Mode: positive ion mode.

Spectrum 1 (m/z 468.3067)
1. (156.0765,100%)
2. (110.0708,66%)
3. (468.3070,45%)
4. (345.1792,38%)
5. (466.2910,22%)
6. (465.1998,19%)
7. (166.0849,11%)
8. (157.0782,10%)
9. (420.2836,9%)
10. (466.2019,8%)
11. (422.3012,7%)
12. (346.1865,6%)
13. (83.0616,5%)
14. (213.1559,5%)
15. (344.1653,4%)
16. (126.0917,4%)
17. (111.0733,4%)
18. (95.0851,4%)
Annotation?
C24H42N3O6+; most likely C24H41N3O6 as [M+H]+. No structure assigned. Class: Carboxylic acids and derivatives. This scan alone may not settle the call. (p = 0.90). Eluted at 3.9 min.
Peak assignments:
  468.3070 = C24H42N3O6+ (precursor)
  422.3012 = C23H40N3O4+ loss of CH2O2
  420.2836 = C23H38N3O4+ loss of CH4O2
  166.0849 = C9H12NO2+
  156.0765 = C6H10N3O2+
  126.0917 = C7H12NO+
  110.0708 = C5H8N3+

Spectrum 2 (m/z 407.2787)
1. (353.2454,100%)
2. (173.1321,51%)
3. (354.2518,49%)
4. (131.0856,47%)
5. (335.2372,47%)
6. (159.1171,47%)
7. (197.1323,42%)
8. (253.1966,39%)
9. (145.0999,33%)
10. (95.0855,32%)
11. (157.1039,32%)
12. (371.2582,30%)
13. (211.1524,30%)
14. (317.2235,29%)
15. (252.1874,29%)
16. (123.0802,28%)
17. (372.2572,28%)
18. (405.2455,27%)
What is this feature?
Precursor loses 3 H2O to 353.2454. Low-mass fragments fit 173.1321 C13H17+, 131.0856 C10H11+, 123.0802 C8H11O+, 95.0855 C7H11+. Eluted at 4.0 min.

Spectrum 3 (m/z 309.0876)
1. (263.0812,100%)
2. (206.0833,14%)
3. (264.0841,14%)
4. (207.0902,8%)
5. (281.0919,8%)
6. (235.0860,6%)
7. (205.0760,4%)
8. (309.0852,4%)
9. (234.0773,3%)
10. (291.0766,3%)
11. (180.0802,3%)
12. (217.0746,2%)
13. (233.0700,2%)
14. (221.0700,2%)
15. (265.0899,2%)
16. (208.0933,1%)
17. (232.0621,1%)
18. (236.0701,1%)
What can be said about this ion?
[M+H]+ of C17H12N2O4, probably Flazin, O=C(O)c1cc2c([nH]c3ccccc32)c(-c2ccc(CO)o2)n1. Class: Harmala alkaloids. (p = 0.81). Eluted at 4.1 min.
Ranked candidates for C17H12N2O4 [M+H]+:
  Flazin, O=C(O)c1cc2c([nH]c3ccccc32)c(-c2ccc(CO)o2)n1 (0.81)
  other (0.19)
Peak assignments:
  309.0852 = C17H13N2O4+ (precursor)
  281.0919 = C16H13N2O3+ loss of CO
  263.0812 = C16H11N2O2+ loss of CH2O2
  235.0860 = C15H11N2O+ loss of C2H2O3
  207.0902 = C14H11N2+ loss of C3H2O4
  206.0833 = C14H10N2+•

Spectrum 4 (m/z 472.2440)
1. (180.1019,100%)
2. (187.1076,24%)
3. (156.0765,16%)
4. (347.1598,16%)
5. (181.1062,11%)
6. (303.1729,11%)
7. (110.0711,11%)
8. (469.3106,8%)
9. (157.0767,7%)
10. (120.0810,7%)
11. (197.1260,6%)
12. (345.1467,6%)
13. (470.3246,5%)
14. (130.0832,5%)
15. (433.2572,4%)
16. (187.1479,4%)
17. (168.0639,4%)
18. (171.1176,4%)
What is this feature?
C25H34N3O6+; most likely C25H33N3O6 as [M+H]+. No structure assigned. (p = 0.78). Eluted at 4.1 min.
Peak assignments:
  347.1598 = C18H23N2O5+ loss of C7H11NO
  345.1467 = C23H21O3+ loss of C2H13N3O3
  303.1729 = C22H23O+ loss of C3H11N3O5
  187.1479 = C14H19+
  187.1076 = C8H15N2O3+
  180.1019 = C10H14NO2+
  156.0765 = C6H10N3O2+
  120.0810 = C8H10N+
  110.0711 = C5H8N3+

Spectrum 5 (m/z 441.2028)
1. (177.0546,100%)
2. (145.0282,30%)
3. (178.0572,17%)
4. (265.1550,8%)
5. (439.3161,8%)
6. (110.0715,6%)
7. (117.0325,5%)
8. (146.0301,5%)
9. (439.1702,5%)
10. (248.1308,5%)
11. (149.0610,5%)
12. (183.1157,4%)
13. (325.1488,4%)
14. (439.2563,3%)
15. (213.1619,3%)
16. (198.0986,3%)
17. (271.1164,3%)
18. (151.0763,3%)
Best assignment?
[M+H]+ of C24H28N2O6, probably Diferuloyl putrescine, COc1cc(C=CC(=O)NCCCCNC(=O)C=Cc2ccc(O)c(OC)c2)ccc1O. Class: Cinnamic acids and derivatives. (p = 0.81). Eluted at 4.1 min.
Ranked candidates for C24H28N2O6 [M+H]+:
  Diferuloyl putrescine, COc1cc(C=CC(=O)NCCCCNC(=O)C=Cc2ccc(O)c(OC)c2)ccc1O (0.81)
  other (0.19)
Peak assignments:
  177.0546 = C10H9O3+ feruloyl acylium
  145.0282 = C9H5O2+
  117.0325 = C8H5O+

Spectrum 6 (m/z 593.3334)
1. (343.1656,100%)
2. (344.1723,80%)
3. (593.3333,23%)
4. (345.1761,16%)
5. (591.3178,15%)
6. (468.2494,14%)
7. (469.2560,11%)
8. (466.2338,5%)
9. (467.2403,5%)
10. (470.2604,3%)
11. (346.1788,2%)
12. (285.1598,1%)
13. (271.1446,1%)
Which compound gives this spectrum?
C33H45N4O6+; most likely C33H44N4O6 as [M+H]+. No structure assigned. (p = 0.88). Eluted at 4.1 min.
Ranked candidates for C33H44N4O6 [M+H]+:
  CCC1=C(C)C(=O)NC1CC1=NC(=Cc2[nH]c(CC3NC(=O)C(CC)C3C)c(C)c2CCC(=O)O)C(CCC(=O)O)=C1C (in silico) (0.12)
  CCC=C(C)C(Cc1[nH]c(C=C2N=C(CC3NC(=O)C(C)=C3CC)C(C)=C2CCC(=O)O)c(CCC(=O)O)c1C)NC=O (0.04)
  other (0.84)
Peak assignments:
  593.3333 = C33H45N4O6+ (precursor)
  344.1723 = C19H24N2O4+•
  343.1656 = C22H21N3O+•

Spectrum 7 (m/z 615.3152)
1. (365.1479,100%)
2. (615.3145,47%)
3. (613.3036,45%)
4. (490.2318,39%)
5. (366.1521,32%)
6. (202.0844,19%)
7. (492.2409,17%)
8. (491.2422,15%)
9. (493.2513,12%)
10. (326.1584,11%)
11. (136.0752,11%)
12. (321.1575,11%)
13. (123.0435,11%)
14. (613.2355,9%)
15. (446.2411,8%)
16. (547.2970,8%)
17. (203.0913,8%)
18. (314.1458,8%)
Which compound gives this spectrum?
[M+Na]+ of C33H44N4O6; best candidate, uncertain: Urobilinogen, CCC1=C(C)C(Cc2[nH]c(Cc3[nH]c(CC4NC(=O)C(C)=C4CC)c(C)c3CCC(=O)O)c(CCC(=O)O)c2C)NC1=O. Class: Tetrapyrroles and derivatives. (p = 0.57). Eluted at 4.2 min.
Ranked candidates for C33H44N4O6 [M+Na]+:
  Urobilinogen, CCC1=C(C)C(Cc2[nH]c(Cc3[nH]c(CC4NC(=O)C(C)=C4CC)c(C)c3CCC(=O)O)c(CCC(=O)O)c2C)NC1=O (0.57)
  CCC1=C(C)C(Cc2[nH]c(Cc3[nH]c(CC4NC(=O)C(CC)=C4C)c(C)c3CCC(=O)O)c(CCC(=O)O)c2C)NC1=O (0.05)
  other (0.38)
Peak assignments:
  615.3145 = C33H44N4NaO6+ (precursor)
  492.2409 = C32H32N2O3+•
  490.2318 = C28H32N3O5+ loss of C5H12NNaO
  365.1479 = C21H21N2O4+
  326.1584 = C16H24NO6+
  321.1575 = C18H22N2NaO2+
  314.1458 = C15H21N3NaO3+
  202.0844 = C10H10N4O+•
  136.0752 = C8H10NO+
  123.0435 = C7H7O2+

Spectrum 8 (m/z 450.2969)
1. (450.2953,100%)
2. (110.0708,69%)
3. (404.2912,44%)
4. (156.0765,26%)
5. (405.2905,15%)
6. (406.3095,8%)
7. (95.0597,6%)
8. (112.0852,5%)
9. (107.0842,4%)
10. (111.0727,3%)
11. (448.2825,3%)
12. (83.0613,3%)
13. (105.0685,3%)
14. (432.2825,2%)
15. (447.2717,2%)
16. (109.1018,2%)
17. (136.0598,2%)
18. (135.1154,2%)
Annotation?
C24H40N3O5+; most likely C24H39N3O5 as [M+H]+. No structure assigned. Class: Carboxylic acids and derivatives. (p = 0.72). Eluted at 4.2 min.
Peak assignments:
  450.2953 = C24H40N3O5+ (precursor)
  404.2912 = C23H38N3O3+ loss of CH2O2
  156.0765 = C6H10N3O2+
  110.0708 = C5H8N3+
  95.0597 = C5H7N2+

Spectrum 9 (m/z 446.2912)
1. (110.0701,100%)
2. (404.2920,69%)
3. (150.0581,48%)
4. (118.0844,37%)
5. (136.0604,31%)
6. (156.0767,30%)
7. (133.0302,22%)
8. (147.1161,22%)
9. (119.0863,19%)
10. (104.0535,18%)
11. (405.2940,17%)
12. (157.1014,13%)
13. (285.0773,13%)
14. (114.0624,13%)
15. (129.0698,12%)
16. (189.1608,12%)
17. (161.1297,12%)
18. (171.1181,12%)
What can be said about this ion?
Low-mass fragments fit 156.0767 C6H10N3O2+, 147.1161 C11H15+, 129.0698 C10H9+. Eluted at 4.2 min.

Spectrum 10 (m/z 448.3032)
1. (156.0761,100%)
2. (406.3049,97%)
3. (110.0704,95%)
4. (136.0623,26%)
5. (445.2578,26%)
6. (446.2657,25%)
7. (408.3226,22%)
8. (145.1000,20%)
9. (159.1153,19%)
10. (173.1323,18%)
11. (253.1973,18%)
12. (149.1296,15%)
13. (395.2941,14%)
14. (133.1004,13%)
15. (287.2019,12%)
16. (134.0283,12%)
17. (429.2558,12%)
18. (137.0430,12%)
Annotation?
Low-mass fragments fit 173.1323 C13H17+, 156.0761 C6H10N3O2+, 133.1004 C10H13+, 110.0704 C5H8N3+. Often a marker: 110.0704 (histidine immonium); isomers are possible. Eluted at 4.3 min.

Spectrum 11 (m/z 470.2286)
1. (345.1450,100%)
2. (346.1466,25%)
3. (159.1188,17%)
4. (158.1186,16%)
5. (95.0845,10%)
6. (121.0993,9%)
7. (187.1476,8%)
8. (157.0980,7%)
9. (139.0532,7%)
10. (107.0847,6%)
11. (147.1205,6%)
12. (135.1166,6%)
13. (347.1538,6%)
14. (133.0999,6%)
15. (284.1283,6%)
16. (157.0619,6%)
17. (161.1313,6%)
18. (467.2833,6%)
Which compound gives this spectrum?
Low-mass fragments fit 135.1166 C10H15+, 107.0847 C8H11+. Eluted at 4.3 min.

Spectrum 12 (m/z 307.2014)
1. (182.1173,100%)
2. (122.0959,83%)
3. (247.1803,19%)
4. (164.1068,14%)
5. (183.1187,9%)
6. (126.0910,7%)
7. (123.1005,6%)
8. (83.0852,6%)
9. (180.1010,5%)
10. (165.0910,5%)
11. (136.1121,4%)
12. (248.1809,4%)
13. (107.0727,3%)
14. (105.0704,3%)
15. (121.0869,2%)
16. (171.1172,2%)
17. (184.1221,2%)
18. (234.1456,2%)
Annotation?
Ion formula probably C17H27N2O3+. (p = 0.51). Eluted at 4.4 min.
Peak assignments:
  247.1803 = C15H23N2O+ loss of C2H4O2
  182.1173 = C10H16NO2+ loss of C7H11NO
  180.1010 = C10H14NO2+ loss of C7H13NO
  165.0910 = C10H13O2+ loss of C7H14N2O
  164.1068 = C10H14NO+ loss of C7H13NO2
  136.1121 = C9H14N+ loss of C8H13NO3
  126.0910 = C7H12NO+ loss of C10H15NO2
  122.0959 = C8H12N+ loss of C9H15NO3
  83.0852 = C6H11+

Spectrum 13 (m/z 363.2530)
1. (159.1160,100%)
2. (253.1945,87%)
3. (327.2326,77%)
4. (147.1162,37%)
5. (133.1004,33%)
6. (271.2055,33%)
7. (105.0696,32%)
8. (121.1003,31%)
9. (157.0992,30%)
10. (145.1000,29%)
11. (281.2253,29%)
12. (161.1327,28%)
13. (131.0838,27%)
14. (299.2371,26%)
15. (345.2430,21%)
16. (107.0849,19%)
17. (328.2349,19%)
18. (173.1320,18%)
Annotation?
C22H35O4+; most likely C22H34O4 as [M+H]+. No structure assigned. Class: Steroids and steroid derivatives. (p = 0.84). Eluted at 4.4 min.
Ranked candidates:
  Dinorhyocholic acid, CC(C(=O)O)C1CCC2C3C(O)C(O)C4CC(O)CCC4(C)C3CCC12C as [M+H-H2O]+ (0.12)
  CC1C(=O)OC2CC3C4CCC5CC(O)C(O)CC5(C)C4CCC3(C)C21 as [M+H]+ (0.09)
  CC(C(=O)O)C1CCC2C3CCC4CC(O)CCC4(C)C3C(=O)CC12C as [M+H]+ (0.08)
  Dinoravicholic acid, CC(C(=O)O)C1C(O)CC2C3C(O)CC4CC(O)CCC4(C)C3CCC21C as [M+H-H2O]+ (0.07)
  other (0.64)
Peak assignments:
  299.2371 = C21H31O+ loss of CH2O2 + H2O
  281.2253 = C21H29+ loss of CH6O4
  271.2055 = C19H27O+ loss of C3H8O3
  253.1945 = C19H25+ loss of C3H10O4
  173.1320 = C13H17+ loss of C9H18O4
  161.1327 = C12H17+
  159.1160 = C12H15+
  147.1162 = C11H15+
  145.1000 = C11H13+
  133.1004 = C10H13+
  121.1003 = C9H13+
  107.0849 = C8H11+
  105.0696 = C8H9+

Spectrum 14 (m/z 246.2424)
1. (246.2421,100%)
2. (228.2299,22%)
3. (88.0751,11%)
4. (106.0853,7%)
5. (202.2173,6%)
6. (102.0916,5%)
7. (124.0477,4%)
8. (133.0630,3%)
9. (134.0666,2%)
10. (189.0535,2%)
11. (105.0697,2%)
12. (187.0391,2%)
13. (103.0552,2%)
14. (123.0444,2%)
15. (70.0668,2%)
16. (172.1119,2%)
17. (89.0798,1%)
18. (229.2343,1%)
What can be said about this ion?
Ion formula C14H32NO2+; adduct and structure open. This scan alone may not settle the call. Eluted at 4.5 min.

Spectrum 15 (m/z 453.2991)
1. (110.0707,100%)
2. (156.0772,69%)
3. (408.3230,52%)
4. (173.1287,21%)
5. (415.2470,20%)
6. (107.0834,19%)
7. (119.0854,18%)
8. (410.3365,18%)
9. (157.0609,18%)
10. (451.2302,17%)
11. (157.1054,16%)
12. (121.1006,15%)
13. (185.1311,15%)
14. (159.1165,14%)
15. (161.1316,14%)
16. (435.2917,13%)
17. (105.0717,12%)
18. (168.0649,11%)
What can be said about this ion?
Ion formula probably C29H41O4+. Much of the strong signal is not assigned to this ion. Eluted at 4.5 min.

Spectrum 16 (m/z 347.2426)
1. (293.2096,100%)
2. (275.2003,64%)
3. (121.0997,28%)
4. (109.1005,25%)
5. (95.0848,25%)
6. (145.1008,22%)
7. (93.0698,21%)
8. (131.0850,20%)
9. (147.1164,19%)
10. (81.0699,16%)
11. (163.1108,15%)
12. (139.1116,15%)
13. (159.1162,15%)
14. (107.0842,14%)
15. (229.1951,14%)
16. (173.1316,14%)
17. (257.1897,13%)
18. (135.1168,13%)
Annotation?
C18H35O6+; most likely C18H34O6 as [M+H]+. No structure assigned. (p = 0.99). Eluted at 4.6 min.
Ranked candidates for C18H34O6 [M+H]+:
  Phloionic acid, O=C(O)CCCCCCCC(O)C(O)CCCCCCCC(=O)O (0.30)
  other (0.70)
Peak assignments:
  293.2096 = C18H29O3+ loss of 3 H2O
  275.2003 = C18H27O2+ loss of H8O4
  257.1897 = C18H25O+ loss of H10O5
  229.1951 = C17H25+ loss of CH10O6
  173.1316 = C13H17+ loss of C5H18O6
  163.1108 = C11H15O+ loss of C7H20O5
  159.1162 = C12H15+ loss of C6H20O6
  147.1164 = C11H15+
  145.1008 = C11H13+
  139.1116 = C9H15O+
  135.1168 = C10H15+
  131.0850 = C10H11+
  109.1005 = C8H13+
  107.0842 = C8H11+
  95.0848 = C7H11+
  93.0698 = C7H9+
  81.0699 = C6H9+

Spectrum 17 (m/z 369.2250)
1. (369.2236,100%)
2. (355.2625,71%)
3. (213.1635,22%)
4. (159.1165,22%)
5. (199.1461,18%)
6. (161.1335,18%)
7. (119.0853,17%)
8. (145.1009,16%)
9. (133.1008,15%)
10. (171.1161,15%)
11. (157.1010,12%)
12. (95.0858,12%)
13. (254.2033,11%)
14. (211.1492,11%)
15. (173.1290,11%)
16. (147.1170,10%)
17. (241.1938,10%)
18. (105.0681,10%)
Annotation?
Ion formula C18H34NaO6+; adduct and structure open. Another ion of the same compound would help confirm this. (p = 0.98). Eluted at 4.6 min.
Peak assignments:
  369.2236 = C18H34NaO6+ (precursor)
  213.1635 = C16H21+ loss of C2H13NaO6
  171.1161 = C13H15+ loss of C5H19NaO6
  159.1165 = C12H15+
  157.1010 = C12H13+
  147.1170 = C11H15+
  145.1009 = C11H13+
  133.1008 = C10H13+
  119.0853 = C9H11+
  95.0858 = C7H11+

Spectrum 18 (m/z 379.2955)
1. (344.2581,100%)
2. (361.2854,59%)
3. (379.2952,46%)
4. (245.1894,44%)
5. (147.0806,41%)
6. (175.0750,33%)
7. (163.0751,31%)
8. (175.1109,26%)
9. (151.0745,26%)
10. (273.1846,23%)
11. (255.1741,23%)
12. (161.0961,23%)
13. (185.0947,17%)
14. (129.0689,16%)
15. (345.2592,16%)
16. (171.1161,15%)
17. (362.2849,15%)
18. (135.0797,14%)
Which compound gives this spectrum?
Ion formula probably C22H39N2O3+. (p = 0.54). Eluted at 4.8 min.
Peak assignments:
  379.2952 = C22H39N2O3+ (precursor)
  344.2581 = C22H34NO2+ loss of H2O + NH3
  245.1894 = C17H25O+ loss of C5H14N2O2
  185.0947 = C13H13O+ loss of C9H26N2O2
  175.1109 = C12H15O+
  175.0750 = C11H11O2+
  171.1161 = C13H15+
  163.0751 = C10H11O2+
  161.0961 = C11H13O+
  151.0745 = C9H11O2+
  147.0806 = C10H11O+
  135.0797 = C9H11O+
  129.0689 = C10H9+

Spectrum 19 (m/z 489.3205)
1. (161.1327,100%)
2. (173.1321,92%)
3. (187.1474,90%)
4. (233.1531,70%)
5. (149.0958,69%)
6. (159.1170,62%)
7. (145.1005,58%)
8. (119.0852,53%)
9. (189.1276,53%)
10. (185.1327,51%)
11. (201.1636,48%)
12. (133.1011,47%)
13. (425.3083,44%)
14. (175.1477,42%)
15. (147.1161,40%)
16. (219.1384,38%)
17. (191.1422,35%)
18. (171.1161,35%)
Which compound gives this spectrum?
C29H45O6+; most likely C29H44O6 as [M+H]+. No structure assigned. (p = 0.74). Eluted at 4.9 min.
Ranked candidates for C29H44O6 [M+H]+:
  CC1(C)CCC2(C(=O)O)CCC3=C(CCC4C3(C)CCC3C4(C)CC(O)C(O)C3(C)C(=O)O)C2C1 (0.30)
  other (0.70)
Peak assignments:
  233.1531 = C15H21O2+
  201.1636 = C15H21+
  191.1422 = C13H19O+
  189.1276 = C13H17O+
  187.1474 = C14H19+
  185.1327 = C14H17+
  175.1477 = C13H19+
  173.1321 = C13H17+
  171.1161 = C13H15+
  161.1327 = C12H17+
  159.1170 = C12H15+
  149.0958 = C10H13O+
  147.1161 = C11H15+
  145.1005 = C11H13+
  133.1011 = C10H13+
  119.0852 = C9H11+

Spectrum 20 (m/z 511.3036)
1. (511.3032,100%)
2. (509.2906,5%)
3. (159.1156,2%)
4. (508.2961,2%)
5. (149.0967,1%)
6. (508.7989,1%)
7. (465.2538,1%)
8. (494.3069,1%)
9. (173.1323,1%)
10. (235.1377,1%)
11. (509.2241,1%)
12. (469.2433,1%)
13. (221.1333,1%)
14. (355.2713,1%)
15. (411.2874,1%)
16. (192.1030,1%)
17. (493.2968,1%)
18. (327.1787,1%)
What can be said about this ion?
Ion formula probably C29H44NaO6+. Eluted at 4.9 min.

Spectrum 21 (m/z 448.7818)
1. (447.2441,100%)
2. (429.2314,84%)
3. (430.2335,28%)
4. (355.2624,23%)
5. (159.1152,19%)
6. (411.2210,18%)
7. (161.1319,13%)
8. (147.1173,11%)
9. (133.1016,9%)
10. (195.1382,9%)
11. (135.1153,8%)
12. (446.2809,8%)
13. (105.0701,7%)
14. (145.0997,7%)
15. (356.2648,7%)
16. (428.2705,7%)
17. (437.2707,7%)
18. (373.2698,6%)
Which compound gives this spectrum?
Low-mass fragments fit 161.1319 C12H17+, 105.0701 C8H9+. Eluted at 5.0 min.

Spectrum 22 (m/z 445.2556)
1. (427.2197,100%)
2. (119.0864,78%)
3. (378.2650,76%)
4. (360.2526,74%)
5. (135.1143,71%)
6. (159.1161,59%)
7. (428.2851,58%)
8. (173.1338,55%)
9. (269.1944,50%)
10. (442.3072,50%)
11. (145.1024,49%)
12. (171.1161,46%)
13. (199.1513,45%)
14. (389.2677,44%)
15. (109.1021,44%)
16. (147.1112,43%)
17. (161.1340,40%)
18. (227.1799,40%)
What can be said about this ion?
Ion formula C24H38NaO6+; adduct and structure open. Eluted at 5.1 min.

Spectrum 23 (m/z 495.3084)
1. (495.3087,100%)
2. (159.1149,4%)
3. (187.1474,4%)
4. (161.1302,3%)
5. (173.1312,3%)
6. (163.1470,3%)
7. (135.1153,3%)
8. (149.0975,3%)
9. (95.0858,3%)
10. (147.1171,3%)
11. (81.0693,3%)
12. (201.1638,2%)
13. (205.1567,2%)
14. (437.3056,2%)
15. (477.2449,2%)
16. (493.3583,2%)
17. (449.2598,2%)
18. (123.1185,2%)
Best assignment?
Ion formula probably C29H44NaO5+. (p = 0.52). Eluted at 5.3 min.
Peak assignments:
  495.3087 = C29H44NaO5+ (precursor)
  201.1638 = C15H21+
  187.1474 = C14H19+
  173.1312 = C13H17+
  163.1470 = C12H19+
  147.1171 = C11H15+
  95.0858 = C7H11+
  81.0693 = C6H9+

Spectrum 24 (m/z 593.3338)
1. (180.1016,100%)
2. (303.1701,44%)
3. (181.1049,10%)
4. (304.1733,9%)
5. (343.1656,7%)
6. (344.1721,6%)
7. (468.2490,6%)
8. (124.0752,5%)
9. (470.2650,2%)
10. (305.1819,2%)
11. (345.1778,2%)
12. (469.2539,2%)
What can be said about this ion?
[M+H]+ of C33H44N4O6; best candidate, uncertain: Urobilinogen, CCC1=C(C)C(Cc2[nH]c(Cc3[nH]c(CC4NC(=O)C(C)=C4CC)c(C)c3CCC(=O)O)c(CCC(=O)O)c2C)NC1=O. (p = 0.65). Eluted at 5.3 min.
Ranked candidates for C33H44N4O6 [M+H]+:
  Urobilinogen, CCC1=C(C)C(Cc2[nH]c(Cc3[nH]c(CC4NC(=O)C(C)=C4CC)c(C)c3CCC(=O)O)c(CCC(=O)O)c2C)NC1=O (0.65)
  CCC1=C(C)C(Cc2[nH]c(Cc3[nH]c(CC4NC(=O)C(CC)=C4C)c(C)c3CCC(=O)O)c(CCC(=O)O)c2C)NC1=O (0.06)
  other (0.29)
Peak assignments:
  468.2490 = C26H34N3O5+ loss of C7H11NO
  303.1701 = C17H23N2O3+
  180.1016 = C10H14NO2+
  124.0752 = C7H10NO+

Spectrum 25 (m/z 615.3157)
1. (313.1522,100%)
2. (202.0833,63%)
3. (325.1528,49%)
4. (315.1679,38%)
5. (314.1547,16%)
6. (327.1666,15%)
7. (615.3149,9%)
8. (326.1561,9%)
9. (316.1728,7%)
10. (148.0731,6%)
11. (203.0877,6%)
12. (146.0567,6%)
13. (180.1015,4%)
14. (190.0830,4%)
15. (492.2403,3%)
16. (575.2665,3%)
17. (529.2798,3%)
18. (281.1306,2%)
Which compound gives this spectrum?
[M+Na]+ of C33H44N4O6; best candidate, uncertain: Urobilinogen, CCC1=C(C)C(Cc2[nH]c(Cc3[nH]c(CC4NC(=O)C(C)=C4CC)c(C)c3CCC(=O)O)c(CCC(=O)O)c2C)NC1=O. Class: Tetrapyrroles and derivatives. (p = 0.56). Eluted at 5.3 min.
Ranked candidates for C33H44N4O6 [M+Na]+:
  Urobilinogen, CCC1=C(C)C(Cc2[nH]c(Cc3[nH]c(CC4NC(=O)C(C)=C4CC)c(C)c3CCC(=O)O)c(CCC(=O)O)c2C)NC1=O (0.56)
  CCC1=C(C)C(Cc2[nH]c(Cc3[nH]c(CC4NC(=O)C(CC)=C4C)c(C)c3CCC(=O)O)c(CCC(=O)O)c2C)NC1=O (0.16)
  other (0.28)
Peak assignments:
  615.3149 = C33H44N4NaO6+ (precursor)
  325.1528 = C19H21N2O3+
  315.1679 = C16H24N2NaO3+
  313.1522 = C16H22N2NaO3+
  202.0833 = C10H13NNaO2+
  148.0731 = C7H11NNaO+
  146.0567 = C7H9NNaO+

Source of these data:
Organism or sample type: Mus musculus
MS platform: maXis
Health: healthy
Treatment: Salmonella infection
Time: day 10
Extract: 50% methanol
Sex: male
Method: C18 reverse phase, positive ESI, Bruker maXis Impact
Material: feces
Dataset: SEED - Mouse Fecal Samples
MassIVE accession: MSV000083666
